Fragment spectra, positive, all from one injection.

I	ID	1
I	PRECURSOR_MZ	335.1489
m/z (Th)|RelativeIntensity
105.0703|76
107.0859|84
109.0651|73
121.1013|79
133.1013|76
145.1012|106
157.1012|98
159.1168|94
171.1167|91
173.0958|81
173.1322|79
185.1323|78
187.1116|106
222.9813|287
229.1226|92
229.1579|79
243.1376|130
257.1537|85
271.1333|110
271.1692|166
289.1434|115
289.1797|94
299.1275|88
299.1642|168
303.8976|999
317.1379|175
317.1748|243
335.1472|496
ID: Composition C18H23O6+; not identified further. Elutes at 6.2 min.

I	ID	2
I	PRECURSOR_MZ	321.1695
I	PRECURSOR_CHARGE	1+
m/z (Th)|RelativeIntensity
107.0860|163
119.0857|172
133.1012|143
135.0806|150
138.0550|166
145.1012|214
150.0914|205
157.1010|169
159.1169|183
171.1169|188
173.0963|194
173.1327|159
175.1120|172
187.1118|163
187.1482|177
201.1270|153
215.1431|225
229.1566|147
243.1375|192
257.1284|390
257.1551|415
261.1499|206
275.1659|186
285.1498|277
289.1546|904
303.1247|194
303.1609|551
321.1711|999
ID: Ion C18H25O5+, likely [M+H]+ of C18H24O5; structure open. Elutes at 5.7 min.
Annotated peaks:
- 321.1711: precursor
- 285.1498: C18H21O3+ (2 H2O lost)
- 261.1499: C16H21O3+ (C2H4O2 lost)
- 257.1551: C17H21O2+ (CH2O2 + H2O lost)
- 215.1431: C15H19O+
- 201.1270: C14H17O+
- 187.1482: C14H19+
- 187.1118: C13H15O+
- 175.1120: C12H15O+
- 173.1327: C13H17+
- 173.0963: C12H13O+
- 171.1169: C13H15+
- 159.1169: C12H15+
- 157.1010: C12H13+
- 145.1012: C11H13+
- 135.0806: C9H11O+
- 119.0857: C9H11+
- 107.0860: C8H11+

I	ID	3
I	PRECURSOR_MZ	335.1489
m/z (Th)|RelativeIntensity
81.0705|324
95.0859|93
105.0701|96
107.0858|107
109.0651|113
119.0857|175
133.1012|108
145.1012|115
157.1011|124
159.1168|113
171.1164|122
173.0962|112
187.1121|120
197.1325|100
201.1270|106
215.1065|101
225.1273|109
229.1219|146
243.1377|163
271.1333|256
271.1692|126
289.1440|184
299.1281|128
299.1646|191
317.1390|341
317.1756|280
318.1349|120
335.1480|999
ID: Ion C18H23O6+, likely [M+H]+ of C18H22O6; structure open. Elutes at 5.6 min.
Annotated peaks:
- 335.1480: precursor
- 317.1390: C18H21O5+ (H2O lost)
- 299.1281: C18H19O4+ (2 H2O lost)
- 289.1440: C17H21O4+ (CH2O2 lost)
- 271.1333: C17H19O3+ (CH2O2 + H2O lost)
- 243.1377: C16H19O2+ (C2H4O4 lost)
- 229.1219: C15H17O2+
- 225.1273: C16H17O+
- 215.1065: C14H15O2+
- 201.1270: C14H17O+
- 197.1325: C15H17+
- 187.1121: C13H15O+
- 173.0962: C12H13O+
- 171.1164: C13H15+
- 159.1168: C12H15+
- 157.1011: C12H13+
- 145.1012: C11H13+
- 119.0857: C9H11+
- 109.0651: C7H9O+
- 107.0858: C8H11+
- 105.0701: C8H9+
- 95.0859: C7H11+
- 81.0705: C6H9+

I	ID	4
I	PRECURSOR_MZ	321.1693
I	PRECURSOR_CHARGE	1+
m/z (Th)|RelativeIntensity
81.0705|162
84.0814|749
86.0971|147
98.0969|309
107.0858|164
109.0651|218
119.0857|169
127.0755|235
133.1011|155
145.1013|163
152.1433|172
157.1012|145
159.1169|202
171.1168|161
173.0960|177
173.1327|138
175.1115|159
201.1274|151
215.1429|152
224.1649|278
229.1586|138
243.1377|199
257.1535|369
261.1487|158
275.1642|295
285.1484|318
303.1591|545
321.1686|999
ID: Mass differences fit H2O to 303.1591, 2 H2O to 285.1484, CH2O2 to 275.1642, CH2O2 + H2O to 257.1535. Small ions: 173.1327 C13H17+, 171.1168 C13H15+, 159.1169 C12H15+, 157.1012 C12H13+, 145.1013 C11H13+, 127.0755 C7H11O2+, 119.0857 C9H11+, 109.0651 C7H9O+, 107.0858 C8H11+, 98.0969 C6H12N+, 86.0971 C5H12N+, 84.0814 C5H10N+, 81.0705 C6H9+. Commonly read as 86.0971 (leucine or isoleucine immonium), 84.0814 (lysine or pipecolate immonium), though other structures fit. Elutes at 6.3 min.

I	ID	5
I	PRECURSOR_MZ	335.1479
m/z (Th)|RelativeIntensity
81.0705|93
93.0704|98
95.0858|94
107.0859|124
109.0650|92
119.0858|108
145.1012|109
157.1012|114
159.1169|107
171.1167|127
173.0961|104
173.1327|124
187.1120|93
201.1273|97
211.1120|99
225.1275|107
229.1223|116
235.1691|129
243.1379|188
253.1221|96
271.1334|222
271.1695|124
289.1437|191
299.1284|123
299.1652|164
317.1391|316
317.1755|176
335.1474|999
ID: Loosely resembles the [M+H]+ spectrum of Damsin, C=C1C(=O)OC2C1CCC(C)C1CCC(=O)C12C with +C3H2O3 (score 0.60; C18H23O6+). Ranked ion formulas (unconfirmed): C18H23O6+, score 0.87. Top candidate: [M+H]+ of C18H22O6. Under C18H23O6+: fragment formulas: 317.1391 C18H21O5+, 299.1284 C18H19O4+, 289.1437 C17H21O4+, 271.1334 C17H19O3+, 253.1221 C17H17O2+, 243.1379 C16H19O2+, 235.1691 C15H23O2+, 229.1223 C15H17O2+, 225.1275 C16H17O+, 211.1120 C15H15O+, 201.1273 C14H17O+, 187.1120 C13H15O+, 173.1327 C13H17+, 173.0961 C12H13O+, 171.1167 C13H15+, 159.1169 C12H15+, 157.1012 C12H13+, 145.1012 C11H13+, 119.0858 C9H11+, 109.0650 C7H9O+, 107.0859 C8H11+, 95.0858 C7H11+, 93.0704 C7H9+, 81.0705 C6H9+. Mass differences fit H2O to 317.1391, 2 H2O to 299.1284, CH2O2 to 289.1437, CH2O2 + H2O to 271.1334. Elutes at 5.5 min.

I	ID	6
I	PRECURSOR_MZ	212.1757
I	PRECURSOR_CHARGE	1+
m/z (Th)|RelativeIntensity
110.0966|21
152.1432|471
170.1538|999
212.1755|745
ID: Ion C11H22N3O+, likely [M+H]+ of C11H21N3O; structure open. Elutes at 5.5 min.
Annotated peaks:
- 212.1755: precursor
- 170.1538: C10H20NO+ (CH2N2 lost)
- 152.1432: C10H18N+ (CH4N2O lost)

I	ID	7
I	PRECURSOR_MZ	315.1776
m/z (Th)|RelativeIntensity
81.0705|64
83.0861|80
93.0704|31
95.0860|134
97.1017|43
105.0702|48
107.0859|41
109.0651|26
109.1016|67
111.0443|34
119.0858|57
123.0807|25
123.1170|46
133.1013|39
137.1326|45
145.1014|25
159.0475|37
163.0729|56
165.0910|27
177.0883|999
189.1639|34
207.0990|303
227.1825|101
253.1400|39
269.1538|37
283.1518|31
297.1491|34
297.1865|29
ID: Small ions: 119.0858 C9H11+, 109.1016 C8H13+, 95.0860 C7H11+, 83.0861 C6H11+, 81.0705 C6H9+. Elutes at 5.9 min.

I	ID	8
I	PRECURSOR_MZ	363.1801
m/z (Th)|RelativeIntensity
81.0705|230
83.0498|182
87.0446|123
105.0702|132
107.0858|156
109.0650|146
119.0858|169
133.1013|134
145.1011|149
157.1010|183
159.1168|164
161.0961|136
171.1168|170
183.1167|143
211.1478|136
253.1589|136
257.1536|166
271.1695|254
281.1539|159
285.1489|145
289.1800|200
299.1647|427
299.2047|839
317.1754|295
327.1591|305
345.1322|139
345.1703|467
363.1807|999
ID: Ion C20H27O6+, likely [M+H]+ of C20H26O6; structure open. Elutes at 6.2 min.
Annotated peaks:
- 363.1807: precursor
- 345.1703: C20H25O5+ (H2O lost)
- 327.1591: C20H23O4+ (2 H2O lost)
- 317.1754: C19H25O4+ (CH2O2 lost)
- 299.1647: C19H23O3+ (CH2O2 + H2O lost)
- 289.1800: C18H25O3+ (C2H2O3 lost)
- 285.1489: C18H21O3+ (C2H6O3 lost)
- 281.1539: C19H21O2+ (CH6O4 lost)
- 271.1695: C18H23O2+ (C2H4O4 lost)
- 257.1536: C17H21O2+
- 253.1589: C18H21O+
- 211.1478: C16H19+
- 183.1167: C14H15+
- 171.1168: C13H15+
- 161.0961: C11H13O+
- 159.1168: C12H15+
- 157.1010: C12H13+
- 145.1011: C11H13+
- 119.0858: C9H11+
- 109.0650: C7H9O+
- 107.0858: C8H11+
- 105.0702: C8H9+
- 87.0446: C4H7O2+
- 83.0498: C5H7O+
- 81.0705: C6H9+

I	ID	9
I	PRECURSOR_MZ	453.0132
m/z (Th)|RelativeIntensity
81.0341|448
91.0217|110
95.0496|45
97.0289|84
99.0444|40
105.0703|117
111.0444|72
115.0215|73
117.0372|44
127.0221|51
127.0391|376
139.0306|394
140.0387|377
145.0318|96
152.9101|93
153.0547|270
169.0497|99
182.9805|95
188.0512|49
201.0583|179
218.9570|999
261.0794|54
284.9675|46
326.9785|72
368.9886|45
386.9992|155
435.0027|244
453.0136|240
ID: Small ions: 169.0497 C8H9O4+, 153.0547 C8H9O3+, 127.0391 C6H7O3+, 111.0444 C6H7O2+, 105.0703 C8H9+, 97.0289 C5H5O2+, 81.0341 C5H5O+. Elutes at 5.4 min.

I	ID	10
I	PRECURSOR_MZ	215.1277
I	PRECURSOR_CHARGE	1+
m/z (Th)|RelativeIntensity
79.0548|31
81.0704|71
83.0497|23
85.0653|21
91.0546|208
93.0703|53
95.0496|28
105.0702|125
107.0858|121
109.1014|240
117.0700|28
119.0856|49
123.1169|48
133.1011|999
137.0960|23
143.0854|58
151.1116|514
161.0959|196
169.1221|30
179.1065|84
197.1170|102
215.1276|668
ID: A weak lead: FA 11:2;O2, C11H18O4, [M+H]+. Elutes at 5.9 min.
Annotated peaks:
- 215.1276: precursor
- 197.1170: C11H17O3+ (H2O lost)
- 179.1065: C11H15O2+ (2 H2O lost)
- 161.0959: C11H13O+ (3 H2O lost)
- 151.1116: C10H15O+ (CH2O2 + H2O lost)
- 143.0854: C11H11+ (H8O4 lost)
- 123.1169: C9H15+ (C2H4O4 lost)
- 119.0856: C9H11+ (C2H8O4 lost)
- 109.1014: C8H13+
- 107.0858: C8H11+
- 105.0702: C8H9+
- 93.0703: C7H9+
- 91.0546: C7H7+
- 81.0704: C6H9+

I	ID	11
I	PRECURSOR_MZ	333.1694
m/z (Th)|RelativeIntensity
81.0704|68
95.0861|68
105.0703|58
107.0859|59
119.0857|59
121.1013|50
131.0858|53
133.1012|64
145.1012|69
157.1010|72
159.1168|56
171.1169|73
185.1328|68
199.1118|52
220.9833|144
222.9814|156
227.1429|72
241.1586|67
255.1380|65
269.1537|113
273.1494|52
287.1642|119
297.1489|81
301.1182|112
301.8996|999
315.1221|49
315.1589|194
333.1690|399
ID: Composition C19H25O5+; not identified further. Much of the strong signal is not assigned to this ion. Elutes at 6.3 min.

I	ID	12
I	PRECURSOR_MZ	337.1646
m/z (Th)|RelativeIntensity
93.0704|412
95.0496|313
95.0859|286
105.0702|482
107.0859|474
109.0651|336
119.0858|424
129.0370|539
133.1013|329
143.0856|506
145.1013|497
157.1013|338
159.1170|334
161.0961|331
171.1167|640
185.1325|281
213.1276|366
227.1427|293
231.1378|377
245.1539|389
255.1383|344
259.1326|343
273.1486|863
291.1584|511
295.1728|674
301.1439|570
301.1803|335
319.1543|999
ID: Ion C18H25O6+, likely [M+H]+ of C18H24O6; structure open. Elutes at 6.0 min.
Annotated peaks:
- 319.1543: C18H23O5+ (H2O lost)
- 301.1439: C18H21O4+ (2 H2O lost)
- 273.1486: C17H21O3+ (CH2O2 + H2O lost)
- 259.1326: C16H19O3+ (C2H6O3 lost)
- 255.1383: C17H19O2+ (CH6O4 lost)
- 245.1539: C16H21O2+ (C2H4O4 lost)
- 231.1378: C15H19O2+
- 227.1427: C16H19O+
- 213.1276: C15H17O+
- 185.1325: C14H17+
- 171.1167: C13H15+
- 161.0961: C11H13O+
- 159.1170: C12H15+
- 157.1013: C12H13+
- 145.1013: C11H13+
- 143.0856: C11H11+
- 119.0858: C9H11+
- 109.0651: C7H9O+
- 107.0859: C8H11+
- 105.0702: C8H9+
- 95.0859: C7H11+
- 95.0496: C6H7O+
- 93.0704: C7H9+

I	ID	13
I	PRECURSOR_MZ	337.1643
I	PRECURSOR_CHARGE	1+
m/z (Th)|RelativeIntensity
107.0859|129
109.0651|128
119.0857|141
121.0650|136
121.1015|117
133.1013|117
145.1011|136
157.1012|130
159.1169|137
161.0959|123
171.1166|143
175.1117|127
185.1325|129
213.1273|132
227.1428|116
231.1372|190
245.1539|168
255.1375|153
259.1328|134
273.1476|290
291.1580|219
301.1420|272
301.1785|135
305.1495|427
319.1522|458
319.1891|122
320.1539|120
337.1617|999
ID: Mass differences fit C6H10O5 to 175.1117, C6H12O6 to 157.1012. Small ions: 159.1169 C12H15+, 157.1012 C12H13+, 145.1011 C11H13+, 121.0650 C8H9O+, 119.0857 C9H11+, 109.0651 C7H9O+, 107.0859 C8H11+. Elutes at 6.3 min.

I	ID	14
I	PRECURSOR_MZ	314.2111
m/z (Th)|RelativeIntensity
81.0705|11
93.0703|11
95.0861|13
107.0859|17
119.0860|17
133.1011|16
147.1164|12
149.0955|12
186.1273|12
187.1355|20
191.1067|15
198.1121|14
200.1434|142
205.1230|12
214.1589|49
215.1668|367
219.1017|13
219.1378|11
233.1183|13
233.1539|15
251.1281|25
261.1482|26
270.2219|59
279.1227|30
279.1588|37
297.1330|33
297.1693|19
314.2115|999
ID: Ion C20H28NO2+, likely [M+H]+ of C20H27NO2; structure open. Elutes at 6.1 min.
Annotated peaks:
- 314.2115: precursor
- 270.2219: C19H28N+ (CO2 lost)
- 233.1539: C15H21O2+ (C5H7N lost)
- 215.1668: C15H21N+•
- 214.1589: C15H20N+
- 200.1434: C14H18N+
- 119.0860: C9H11+
- 107.0859: C8H11+

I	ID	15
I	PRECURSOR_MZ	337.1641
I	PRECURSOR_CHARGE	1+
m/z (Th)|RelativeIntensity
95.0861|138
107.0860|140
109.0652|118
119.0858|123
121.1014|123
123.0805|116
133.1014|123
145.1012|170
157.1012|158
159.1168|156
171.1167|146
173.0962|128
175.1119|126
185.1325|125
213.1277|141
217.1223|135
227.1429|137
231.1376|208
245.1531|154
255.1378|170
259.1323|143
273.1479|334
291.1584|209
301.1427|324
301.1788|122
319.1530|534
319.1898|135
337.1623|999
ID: Mass differences fit CH2O2 to 291.1584, CH2O2 + H2O to 273.1479, C6H10O5 to 175.1119, C6H12O6 to 157.1012. Small ions: 173.0962 C12H13O+, 159.1168 C12H15+, 157.1012 C12H13+, 145.1012 C11H13+, 123.0805 C8H11O+, 119.0858 C9H11+, 109.0652 C7H9O+, 107.0860 C8H11+, 95.0861 C7H11+. Elutes at 6.2 min.

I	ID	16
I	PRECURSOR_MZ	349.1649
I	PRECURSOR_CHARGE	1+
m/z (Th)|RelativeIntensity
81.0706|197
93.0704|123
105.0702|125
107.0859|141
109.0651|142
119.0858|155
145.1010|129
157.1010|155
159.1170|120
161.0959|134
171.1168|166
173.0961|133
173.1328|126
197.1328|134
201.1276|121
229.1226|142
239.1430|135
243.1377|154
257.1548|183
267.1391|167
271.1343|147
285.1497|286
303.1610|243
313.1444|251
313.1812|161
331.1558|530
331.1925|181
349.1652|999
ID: Ion C19H25O6+, likely [M+H]+ of C19H24O6; structure open. Elutes at 5.6 min.
Annotated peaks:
- 349.1652: precursor
- 331.1558: C19H23O5+ (H2O lost)
- 313.1444: C19H21O4+ (2 H2O lost)
- 285.1497: C18H21O3+ (CH2O2 + H2O lost)
- 271.1343: C17H19O3+ (C2H6O3 lost)
- 267.1391: C18H19O2+ (CH6O4 lost)
- 257.1548: C17H21O2+ (C2H4O4 lost)
- 243.1377: C16H19O2+
- 239.1430: C17H19O+
- 229.1226: C15H17O2+
- 201.1276: C14H17O+
- 197.1328: C15H17+
- 173.1328: C13H17+
- 173.0961: C12H13O+
- 171.1168: C13H15+
- 161.0959: C11H13O+
- 159.1170: C12H15+
- 157.1010: C12H13+
- 145.1010: C11H13+
- 119.0858: C9H11+
- 109.0651: C7H9O+
- 107.0859: C8H11+
- 105.0702: C8H9+
- 93.0704: C7H9+
- 81.0706: C6H9+

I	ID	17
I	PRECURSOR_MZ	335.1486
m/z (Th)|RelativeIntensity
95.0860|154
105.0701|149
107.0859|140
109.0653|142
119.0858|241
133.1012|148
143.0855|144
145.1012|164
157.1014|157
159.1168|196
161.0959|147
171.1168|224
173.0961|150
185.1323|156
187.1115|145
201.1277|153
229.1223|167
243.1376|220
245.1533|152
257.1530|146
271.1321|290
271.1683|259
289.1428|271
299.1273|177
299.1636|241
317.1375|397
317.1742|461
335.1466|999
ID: Mass differences fit 2 H2O to 299.1273, C6H10O5 to 173.0961, C6H8O6 to 159.1168. Small ions: 173.0961 C12H13O+, 171.1168 C13H15+, 159.1168 C12H15+, 157.1014 C12H13+, 145.1012 C11H13+, 143.0855 C11H11+, 119.0858 C9H11+, 109.0653 C7H9O+, 107.0859 C8H11+, 105.0701 C8H9+, 95.0860 C7H11+. Elutes at 6.0 min.

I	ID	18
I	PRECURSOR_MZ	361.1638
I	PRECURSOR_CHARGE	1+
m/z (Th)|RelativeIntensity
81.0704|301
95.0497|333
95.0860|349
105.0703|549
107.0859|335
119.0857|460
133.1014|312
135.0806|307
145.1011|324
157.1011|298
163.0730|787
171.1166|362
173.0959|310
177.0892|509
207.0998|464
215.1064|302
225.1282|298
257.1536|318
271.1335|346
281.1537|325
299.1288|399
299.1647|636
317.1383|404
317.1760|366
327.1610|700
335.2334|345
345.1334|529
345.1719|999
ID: Ion formula probably C20H25O6+. This scan alone may not settle the call. Elutes at 5.5 min.
Annotated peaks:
- 345.1334: C19H21O6+ (CH4 lost)
- 317.1760: C19H25O4+ (CO2 lost)
- 317.1383: C18H21O5+ (C2H4O lost)
- 299.1647: C19H23O3+ (CH2O3 lost)
- 299.1288: C18H19O4+ (C2H6O2 lost)
- 281.1537: C19H21O2+ (CH4O4 lost)
- 271.1335: C17H19O3+ (C3H6O3 lost)
- 257.1536: C17H21O2+
- 225.1282: C16H17O+
- 215.1064: C14H15O2+
- 173.0959: C12H13O+
- 171.1166: C13H15+
- 157.1011: C12H13+
- 145.1011: C11H13+
- 135.0806: C9H11O+
- 119.0857: C9H11+
- 107.0859: C8H11+
- 105.0703: C8H9+
- 95.0860: C7H11+
- 95.0497: C6H7O+
- 81.0704: C6H9+

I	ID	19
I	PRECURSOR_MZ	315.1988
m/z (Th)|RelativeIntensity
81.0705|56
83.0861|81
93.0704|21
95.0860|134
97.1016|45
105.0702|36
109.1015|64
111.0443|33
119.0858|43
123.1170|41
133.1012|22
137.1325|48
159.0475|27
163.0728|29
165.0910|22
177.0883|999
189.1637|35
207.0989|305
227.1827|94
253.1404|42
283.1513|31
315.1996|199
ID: Small ions: 109.1015 C8H13+, 95.0860 C7H11+, 83.0861 C6H11+, 81.0705 C6H9+. Elutes at 5.8 min.

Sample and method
Source given for the study: environmental samples
Instrument: Q Exactive
Preparation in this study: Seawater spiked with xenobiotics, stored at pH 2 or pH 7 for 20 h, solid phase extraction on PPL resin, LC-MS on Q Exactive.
Storage ph: 7
Material: seawater extracted on PPL resin
Setting: coastal seawater pier
Time: 20 h
Dose: 100 ng
Treatment: xenobiotic mix spike
Project: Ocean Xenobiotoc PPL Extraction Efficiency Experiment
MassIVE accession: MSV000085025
